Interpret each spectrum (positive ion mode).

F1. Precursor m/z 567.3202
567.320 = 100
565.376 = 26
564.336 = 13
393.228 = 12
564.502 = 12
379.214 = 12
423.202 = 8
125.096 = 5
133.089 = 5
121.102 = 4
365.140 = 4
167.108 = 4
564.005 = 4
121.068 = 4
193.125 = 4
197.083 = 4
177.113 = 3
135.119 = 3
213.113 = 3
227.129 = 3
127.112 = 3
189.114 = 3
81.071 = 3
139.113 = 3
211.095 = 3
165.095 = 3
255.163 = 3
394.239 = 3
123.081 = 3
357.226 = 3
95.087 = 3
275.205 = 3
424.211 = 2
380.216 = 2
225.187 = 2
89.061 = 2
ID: By mass alone: 121.102 C9H13+, 95.087 C7H11+, 89.061 C4H9O2+, 81.071 C6H9+. Eluted at 6.9 min.

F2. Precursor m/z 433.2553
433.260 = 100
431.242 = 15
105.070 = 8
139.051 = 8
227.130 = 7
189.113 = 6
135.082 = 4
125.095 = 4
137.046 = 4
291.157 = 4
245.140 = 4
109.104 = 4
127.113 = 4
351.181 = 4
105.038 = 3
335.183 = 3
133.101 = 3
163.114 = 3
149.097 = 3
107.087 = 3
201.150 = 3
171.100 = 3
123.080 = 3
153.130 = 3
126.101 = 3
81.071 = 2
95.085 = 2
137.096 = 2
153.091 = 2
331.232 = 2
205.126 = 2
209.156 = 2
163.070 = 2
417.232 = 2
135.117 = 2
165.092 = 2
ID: By mass alone: 107.087 C8H11+, 81.071 C6H9+. Eluted at 5.4 min.

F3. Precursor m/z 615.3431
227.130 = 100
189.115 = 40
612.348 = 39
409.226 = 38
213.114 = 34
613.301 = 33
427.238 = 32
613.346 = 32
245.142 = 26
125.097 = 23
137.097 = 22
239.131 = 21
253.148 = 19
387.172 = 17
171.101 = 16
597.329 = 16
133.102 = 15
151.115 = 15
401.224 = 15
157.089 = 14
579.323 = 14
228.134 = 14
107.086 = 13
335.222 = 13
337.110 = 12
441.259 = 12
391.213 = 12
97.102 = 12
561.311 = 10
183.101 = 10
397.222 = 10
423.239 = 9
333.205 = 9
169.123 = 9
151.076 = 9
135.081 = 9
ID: Precursor loses H2O to 597.329, 2 H2O to 579.323, 3 H2O to 561.311. By mass alone: 107.086 C8H11+, 97.102 C7H13+. Eluted at 6.0 min.

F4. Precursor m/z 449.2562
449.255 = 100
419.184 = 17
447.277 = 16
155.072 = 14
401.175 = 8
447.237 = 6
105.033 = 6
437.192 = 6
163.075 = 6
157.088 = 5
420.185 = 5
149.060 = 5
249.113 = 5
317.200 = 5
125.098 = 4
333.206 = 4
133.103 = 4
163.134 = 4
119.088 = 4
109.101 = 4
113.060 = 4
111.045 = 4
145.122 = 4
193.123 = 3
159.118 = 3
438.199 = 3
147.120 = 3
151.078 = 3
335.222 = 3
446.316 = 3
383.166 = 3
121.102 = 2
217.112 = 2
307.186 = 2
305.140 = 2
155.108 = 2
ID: By mass alone: 121.102 C9H13+. Eluted at 6.7 min.

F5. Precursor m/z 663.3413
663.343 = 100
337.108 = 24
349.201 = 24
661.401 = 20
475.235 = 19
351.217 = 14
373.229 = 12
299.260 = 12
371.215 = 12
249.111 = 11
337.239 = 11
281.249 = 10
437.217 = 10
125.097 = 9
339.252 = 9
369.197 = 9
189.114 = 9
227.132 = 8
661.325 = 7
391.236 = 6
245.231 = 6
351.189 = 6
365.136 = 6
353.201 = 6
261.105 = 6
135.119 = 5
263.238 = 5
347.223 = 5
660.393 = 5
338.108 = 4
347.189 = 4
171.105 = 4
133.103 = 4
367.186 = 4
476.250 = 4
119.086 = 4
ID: Not annotated. Eluted at 6.2 min.

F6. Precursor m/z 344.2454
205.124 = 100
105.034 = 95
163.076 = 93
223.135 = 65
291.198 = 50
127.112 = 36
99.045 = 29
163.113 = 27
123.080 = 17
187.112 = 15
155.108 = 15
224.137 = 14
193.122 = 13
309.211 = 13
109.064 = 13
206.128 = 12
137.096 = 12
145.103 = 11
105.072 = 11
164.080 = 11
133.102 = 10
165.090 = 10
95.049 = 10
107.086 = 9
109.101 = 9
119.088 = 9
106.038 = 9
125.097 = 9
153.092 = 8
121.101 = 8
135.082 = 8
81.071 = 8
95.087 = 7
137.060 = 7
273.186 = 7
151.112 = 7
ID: Precursor loses H2O + NH3 to 309.211. By mass alone: 95.087 C7H11+, 81.071 C6H9+. Eluted at 4.6 min.

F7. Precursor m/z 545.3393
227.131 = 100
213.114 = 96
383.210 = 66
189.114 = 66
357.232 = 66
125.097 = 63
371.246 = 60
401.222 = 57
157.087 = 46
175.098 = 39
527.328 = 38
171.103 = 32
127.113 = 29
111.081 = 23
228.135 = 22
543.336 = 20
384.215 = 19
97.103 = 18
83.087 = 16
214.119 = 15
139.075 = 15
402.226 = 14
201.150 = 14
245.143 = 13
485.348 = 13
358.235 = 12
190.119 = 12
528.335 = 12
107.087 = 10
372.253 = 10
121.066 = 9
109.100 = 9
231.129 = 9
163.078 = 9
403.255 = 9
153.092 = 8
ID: Precursor loses H2O to 527.328. By mass alone: 107.087 C8H11+, 97.103 C7H13+, 83.087 C6H11+. Candidate ion formulas, none certain: C34H45N2O4+ (score 0.17, explains 97%). Eluted at 6.9 min.

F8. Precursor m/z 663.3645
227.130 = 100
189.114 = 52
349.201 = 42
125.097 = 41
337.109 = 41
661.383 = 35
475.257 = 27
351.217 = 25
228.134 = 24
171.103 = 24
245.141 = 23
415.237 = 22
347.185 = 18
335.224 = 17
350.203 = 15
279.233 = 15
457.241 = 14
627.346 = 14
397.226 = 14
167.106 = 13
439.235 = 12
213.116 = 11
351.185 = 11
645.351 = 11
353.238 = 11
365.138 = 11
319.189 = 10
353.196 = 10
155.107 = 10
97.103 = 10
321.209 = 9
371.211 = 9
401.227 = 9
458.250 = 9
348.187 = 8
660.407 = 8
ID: Precursor loses H2O to 645.351, 2 H2O to 627.346. By mass alone: 97.103 C7H13+. Candidate ion formulas, none certain: C32H55O14+ (score 0.27, explains 91%); C38H51N2O8+ (score 0.15, explains 94%). Eluted at 5.4 min.

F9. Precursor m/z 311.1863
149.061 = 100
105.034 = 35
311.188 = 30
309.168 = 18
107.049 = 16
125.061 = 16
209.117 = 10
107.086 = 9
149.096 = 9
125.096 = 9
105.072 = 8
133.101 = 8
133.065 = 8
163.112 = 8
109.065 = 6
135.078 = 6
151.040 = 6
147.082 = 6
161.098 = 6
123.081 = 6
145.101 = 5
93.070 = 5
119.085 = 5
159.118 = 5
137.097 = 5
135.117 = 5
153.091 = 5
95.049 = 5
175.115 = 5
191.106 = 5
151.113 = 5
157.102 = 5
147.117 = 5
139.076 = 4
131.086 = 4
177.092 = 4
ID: Candidate ion formulas, none certain: C17H27O5+ (score 0.72, explains 96%). Assuming C17H27O5+: assigned ions: 209.117 C12H17O3+, 191.106 C12H15O2+, 177.092 C11H13O2+, 163.112 C11H15O+, 161.098 C11H13O+, 159.118 C12H15+, 157.102 C12H13+, 153.091 C9H13O2+, 151.113 C10H15O+, 151.040 C8H7O3+, 149.096 C10H13O+, 149.061 C9H9O2+, 147.117 C11H15+, 147.082 C10H11O+, 145.101 C11H13+, 139.076 C8H11O2+, 137.097 C9H13O+, 135.117 C10H15+, 133.101 C10H13+, 133.065 C9H9O+, 131.086 C10H11+, 125.096 C8H13O+, 125.061 C7H9O2+, 123.081 C8H11O+, 119.085 C9H11+, 109.065 C7H9O+, 107.086 C8H11+, 107.049 C7H7O+, 105.072 C8H9+, 105.034 C7H5O+, 95.049 C6H7O+, 93.070 C7H9+. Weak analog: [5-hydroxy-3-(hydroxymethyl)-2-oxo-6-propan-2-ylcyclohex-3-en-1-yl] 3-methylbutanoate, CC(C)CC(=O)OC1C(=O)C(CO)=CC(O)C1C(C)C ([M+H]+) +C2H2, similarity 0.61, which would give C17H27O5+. Eluted at 3.7 min.

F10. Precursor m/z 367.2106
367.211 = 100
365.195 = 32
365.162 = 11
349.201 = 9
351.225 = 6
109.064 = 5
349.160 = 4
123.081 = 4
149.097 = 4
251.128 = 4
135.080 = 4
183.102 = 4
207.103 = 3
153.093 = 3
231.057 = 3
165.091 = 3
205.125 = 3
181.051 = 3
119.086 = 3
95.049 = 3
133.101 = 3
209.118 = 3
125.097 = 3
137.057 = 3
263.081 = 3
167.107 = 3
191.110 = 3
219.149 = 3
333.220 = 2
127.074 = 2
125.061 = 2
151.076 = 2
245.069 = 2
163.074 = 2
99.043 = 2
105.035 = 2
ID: Precursor loses H2O to 349.201. Eluted at 3.6 min.

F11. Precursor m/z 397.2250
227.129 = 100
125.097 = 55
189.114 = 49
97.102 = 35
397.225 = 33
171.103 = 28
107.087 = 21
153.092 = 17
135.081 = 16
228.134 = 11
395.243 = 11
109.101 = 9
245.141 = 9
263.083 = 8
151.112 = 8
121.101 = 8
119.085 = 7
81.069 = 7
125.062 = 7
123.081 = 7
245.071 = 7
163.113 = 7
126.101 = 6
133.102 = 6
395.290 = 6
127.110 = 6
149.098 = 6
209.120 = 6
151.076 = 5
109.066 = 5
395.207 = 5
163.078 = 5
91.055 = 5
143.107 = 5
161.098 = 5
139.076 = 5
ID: By mass alone: 125.062 C7H9O2+, 107.087 C8H11+, 97.102 C7H13+. Candidate ion formulas, none certain: C21H33O7+ (score 0.29, explains 89%). Eluted at 4.9 min.

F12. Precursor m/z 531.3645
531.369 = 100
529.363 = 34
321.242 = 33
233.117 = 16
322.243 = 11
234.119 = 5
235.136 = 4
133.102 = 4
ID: Composition C30H52NaO6+; not identified further. A better scan would help confirm this. Eluted at 8.3 min.

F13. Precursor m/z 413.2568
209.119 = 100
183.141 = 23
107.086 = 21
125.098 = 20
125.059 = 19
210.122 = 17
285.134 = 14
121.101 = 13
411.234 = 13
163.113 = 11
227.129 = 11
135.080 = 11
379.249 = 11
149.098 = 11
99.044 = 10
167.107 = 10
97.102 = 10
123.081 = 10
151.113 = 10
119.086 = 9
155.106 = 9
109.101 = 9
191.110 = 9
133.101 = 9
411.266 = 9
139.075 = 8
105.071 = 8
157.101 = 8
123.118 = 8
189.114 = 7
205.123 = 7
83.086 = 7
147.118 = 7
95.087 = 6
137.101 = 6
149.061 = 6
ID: By mass alone: 123.118 C9H15+, 97.102 C7H13+, 95.087 C7H11+, 83.086 C6H11+. Candidate ion formulas, none certain: C22H37O7+ (score 0.26, explains 89%). Eluted at 5.3 min.

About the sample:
Source: Homo sapiens
MS platform: maXis
Preparation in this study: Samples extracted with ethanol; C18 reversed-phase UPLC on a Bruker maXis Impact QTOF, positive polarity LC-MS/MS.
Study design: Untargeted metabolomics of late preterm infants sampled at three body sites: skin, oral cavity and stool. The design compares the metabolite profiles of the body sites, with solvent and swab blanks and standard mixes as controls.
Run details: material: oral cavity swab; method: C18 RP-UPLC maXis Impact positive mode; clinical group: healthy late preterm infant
